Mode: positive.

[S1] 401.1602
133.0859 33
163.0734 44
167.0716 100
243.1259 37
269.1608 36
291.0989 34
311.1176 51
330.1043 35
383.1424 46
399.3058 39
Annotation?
The ion is C22H25O7+. This scan alone may not settle the call. tR 217 s.

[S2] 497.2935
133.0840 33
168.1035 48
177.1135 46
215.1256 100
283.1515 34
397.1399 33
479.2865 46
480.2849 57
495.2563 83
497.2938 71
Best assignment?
Ion formula probably C23H45O11+. This scan alone may not settle the call. Some main peaks are unassigned, so the spectrum may be mixed. tR 228 s.

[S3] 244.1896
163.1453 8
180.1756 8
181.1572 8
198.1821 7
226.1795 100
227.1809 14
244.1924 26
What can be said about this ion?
Ion C13H26NO3+, likely [M+H]+ of C13H25NO3; structure open. This scan alone may not settle the call. Estimated probability 0.93. tR 245 s.
Fragment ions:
  244.1924: precursor
  226.1795: C13H24NO2+ (loss of H2O)
  181.1572: C12H21O+ (loss of CH5NO2)
  180.1756: C12H22N+ (loss of CH2O2 + H2O)

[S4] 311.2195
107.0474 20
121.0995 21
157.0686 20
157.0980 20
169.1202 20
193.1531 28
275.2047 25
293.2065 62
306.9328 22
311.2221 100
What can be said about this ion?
The ion is C18H31O4+. This scan alone may not settle the call. Some main peaks are unassigned, so the spectrum may be mixed. tR 228 s.

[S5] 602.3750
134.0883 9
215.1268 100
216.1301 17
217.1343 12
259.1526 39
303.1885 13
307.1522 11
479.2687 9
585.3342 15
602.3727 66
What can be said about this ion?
Ion C27H56NO13+, likely [M+NH4]+ of C27H52O13; structure open. This scan alone may not settle the call. Estimated probability 0.90. tR 232 s.
Structure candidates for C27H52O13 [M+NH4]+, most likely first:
  O=C(O)CCCCCCCC(=O)OCCOCCOCCOCCOCCOCCOCCOCCOCCO (in silico) (0.16)
  other (0.84)
Fragment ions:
  602.3727: precursor
  307.1522: C17H23O5+
  259.1526: C13H23O5+
  215.1268: C11H19O4+

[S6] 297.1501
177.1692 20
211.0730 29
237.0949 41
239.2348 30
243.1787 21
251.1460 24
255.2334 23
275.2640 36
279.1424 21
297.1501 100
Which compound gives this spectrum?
The ion is C19H21O3+. This scan alone may not settle the call. Some main peaks are unassigned, so the spectrum may be mixed. tR 230 s.

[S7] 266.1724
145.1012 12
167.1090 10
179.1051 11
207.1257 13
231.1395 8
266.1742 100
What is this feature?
Ion formula probably C15H24NO3+. This scan alone may not settle the call. Estimated probability 0.77. tR 244 s.
Structure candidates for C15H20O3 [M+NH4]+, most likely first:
  2,3-dihydroaromaticin, C=C1C(=O)OC2CC(C)C3CCC(=O)C3(C)CC12 (0.24)
  C=C1CCC2C(C)C(=O)OC2C2C1CC1OC12C (0.03)
  other (0.73)
Fragment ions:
  266.1742: precursor
  231.1395: C15H19O2+ (loss of H2O + NH3)
  179.1051: C11H15O2+ (loss of C4H9NO)
  145.1012: C11H13+

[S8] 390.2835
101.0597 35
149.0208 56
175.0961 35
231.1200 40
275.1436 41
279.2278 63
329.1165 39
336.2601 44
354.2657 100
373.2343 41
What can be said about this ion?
Ion formula probably C20H40NO6+. This scan alone may not settle the call. tR 232 s.

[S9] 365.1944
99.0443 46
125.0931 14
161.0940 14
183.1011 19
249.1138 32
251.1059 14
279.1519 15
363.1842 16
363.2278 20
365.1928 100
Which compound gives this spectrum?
Ion formula probably C20H29O6+. This scan alone may not settle the call. tR 219 s.

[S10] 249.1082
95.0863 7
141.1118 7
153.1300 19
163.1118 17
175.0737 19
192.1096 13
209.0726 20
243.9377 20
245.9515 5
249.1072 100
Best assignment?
Ion formula probably C12H18NaO4+. This scan alone may not settle the call. tR 222 s.

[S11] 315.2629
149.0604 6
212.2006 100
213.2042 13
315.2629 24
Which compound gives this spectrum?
[M+H]+ of C17H34N2O3; best candidate, uncertain: 2-[3-(decanoylamino)propyl-dimethylazaniumyl]acetate, CCCCCCCCCC(=O)NCCC[N+](C)(C)CC(=O)[O-]. Estimated probability 0.53. tR 239 s.
Structure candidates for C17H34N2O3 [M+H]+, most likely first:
  2-[3-(decanoylamino)propyl-dimethylazaniumyl]acetate, CCCCCCCCCC(=O)NCCC[N+](C)(C)CC(=O)[O-] (0.53)
  other (0.47)
Fragment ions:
  315.2629: precursor
  212.2006: C13H26NO+
  149.0604: C9H9O2+

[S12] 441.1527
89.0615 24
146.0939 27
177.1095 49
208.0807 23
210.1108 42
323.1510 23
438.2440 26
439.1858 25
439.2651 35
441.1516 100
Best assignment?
Ion formula probably C22H26NaO8+. This scan alone may not settle the call. tR 220 s.

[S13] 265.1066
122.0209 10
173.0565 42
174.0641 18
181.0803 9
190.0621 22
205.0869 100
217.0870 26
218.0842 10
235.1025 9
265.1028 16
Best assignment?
The ion is C14H17O5+. This scan alone may not settle the call. Estimated probability 0.98. tR 218 s.
Fragment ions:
  217.0870: C13H13O3+ (loss of CH4O2)
  205.0869: C12H13O3+ (loss of C2H4O2)

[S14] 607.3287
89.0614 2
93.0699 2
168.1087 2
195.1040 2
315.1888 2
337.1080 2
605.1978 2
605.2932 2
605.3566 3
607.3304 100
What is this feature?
The ion is C27H52NaO13+. This ion alone may not settle the call. tR 233 s.

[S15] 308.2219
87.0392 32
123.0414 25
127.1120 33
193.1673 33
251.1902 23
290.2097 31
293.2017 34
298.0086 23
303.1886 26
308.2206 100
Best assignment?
Ion formula probably C18H30NO3+. tR 229 s.

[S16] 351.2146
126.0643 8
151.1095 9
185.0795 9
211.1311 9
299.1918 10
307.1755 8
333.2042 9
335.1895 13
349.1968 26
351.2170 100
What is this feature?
Ion formula probably C20H31O5+. This scan alone may not settle the call. tR 221 s.

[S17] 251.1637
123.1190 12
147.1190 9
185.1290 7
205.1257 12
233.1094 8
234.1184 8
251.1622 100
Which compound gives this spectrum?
The ion is C15H23O3+. This scan alone may not settle the call. tR 237 s.

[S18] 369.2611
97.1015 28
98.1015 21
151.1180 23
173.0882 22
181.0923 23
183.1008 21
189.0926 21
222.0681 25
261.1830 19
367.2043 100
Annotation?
Ion formula probably C21H37O5+. This scan alone may not settle the call. Some main peaks are unassigned, so the spectrum may be mixed. tR 240 s.

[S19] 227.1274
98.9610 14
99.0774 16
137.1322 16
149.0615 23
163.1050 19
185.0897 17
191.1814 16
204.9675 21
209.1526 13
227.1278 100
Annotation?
Ion formula probably C12H19O4+. This scan alone may not settle the call. Some main peaks are unassigned, so the spectrum may be mixed. tR 221 s.

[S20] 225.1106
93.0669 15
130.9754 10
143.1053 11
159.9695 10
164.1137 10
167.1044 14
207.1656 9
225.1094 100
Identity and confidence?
Ion formula probably C10H18NaO4+. This scan alone may not settle the call. Estimated probability 0.76. tR 232 s.
Fragment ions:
  225.1094: precursor
  167.1044: C8H16NaO2+ (loss of C2H2O2)
  143.1053: C8H15O2+ (loss of C2H3NaO2)

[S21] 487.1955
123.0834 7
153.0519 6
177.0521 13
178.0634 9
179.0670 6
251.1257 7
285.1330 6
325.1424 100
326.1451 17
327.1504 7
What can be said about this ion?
Ion formula probably C26H31O9+. Estimated probability 0.58. tR 242 s.
Fragment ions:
  325.1424: C20H21O4+
  285.1330: C14H21O6+
  251.1257: C14H19O4+

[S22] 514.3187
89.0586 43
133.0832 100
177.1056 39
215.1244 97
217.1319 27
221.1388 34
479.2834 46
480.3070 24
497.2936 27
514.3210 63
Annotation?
The ion is C23H48NO11+. This scan alone may not settle the call. Some main peaks are unassigned, so the spectrum may be mixed. tR 227 s.

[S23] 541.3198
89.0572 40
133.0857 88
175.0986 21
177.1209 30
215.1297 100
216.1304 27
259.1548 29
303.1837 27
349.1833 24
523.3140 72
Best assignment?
Ion formula probably C25H49O12+. This scan alone may not settle the call. tR 231 s.

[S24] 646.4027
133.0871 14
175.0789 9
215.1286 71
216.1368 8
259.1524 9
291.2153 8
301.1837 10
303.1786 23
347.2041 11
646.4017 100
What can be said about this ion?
Ion formula probably C29H60NO14+. This scan alone may not settle the call. Estimated probability 0.89. tR 235 s.
Fragment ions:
  646.4017: precursor
  347.2041: C17H31O7+
  303.1786: C15H27O6+
  291.2153: C15H31O5+
  259.1524: C13H23O5+
  216.1368: C14H18NO+
  215.1286: C11H19O4+

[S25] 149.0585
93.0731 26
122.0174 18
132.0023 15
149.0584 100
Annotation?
Ion formula probably C9H9O2+. May be an in-source fragment. tR 244 s.

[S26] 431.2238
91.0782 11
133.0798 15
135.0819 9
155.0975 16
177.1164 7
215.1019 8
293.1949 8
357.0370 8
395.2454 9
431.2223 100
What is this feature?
Ion formula probably C19H36NaO9+. This ion alone may not settle the call. tR 221 s.

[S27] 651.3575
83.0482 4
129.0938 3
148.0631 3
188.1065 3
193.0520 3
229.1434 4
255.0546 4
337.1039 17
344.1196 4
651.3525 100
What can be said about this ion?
Ion C29H56NaO14+, likely [M+Na]+ of C29H56O14; structure open. This ion alone may not settle the call. Estimated probability 0.71. tR 236 s.
Fragment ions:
  651.3525: precursor
  229.1434: C12H21O4+
  83.0482: C5H7O+

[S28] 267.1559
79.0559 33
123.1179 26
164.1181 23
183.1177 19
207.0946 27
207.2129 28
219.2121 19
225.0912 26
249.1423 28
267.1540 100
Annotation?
Ion formula probably C13H24NaO4+. This scan alone may not settle the call. tR 222 s.

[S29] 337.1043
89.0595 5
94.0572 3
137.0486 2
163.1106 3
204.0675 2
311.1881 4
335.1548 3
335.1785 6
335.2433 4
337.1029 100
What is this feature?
Ion formula probably C18H18NaO5+. This ion alone may not settle the call. tR 223 s.

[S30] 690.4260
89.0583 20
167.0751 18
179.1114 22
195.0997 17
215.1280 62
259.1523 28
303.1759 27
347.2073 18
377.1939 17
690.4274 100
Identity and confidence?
Small ions: 89.0583 C4H9O2+. Possible markers: 89.0583 (polyethylene glycol unit). tR 238 s.

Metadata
Sample origin: Homo sapiens
Acquired on: maXis
Preparation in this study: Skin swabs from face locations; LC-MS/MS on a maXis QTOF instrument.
Treatment: Colgate facial cleanser
Material: facial skin swab
Time: day 1, 0 hours after first use
Project: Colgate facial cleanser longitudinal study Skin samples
Tags: Facial cleanser, skin, temporal
Accession: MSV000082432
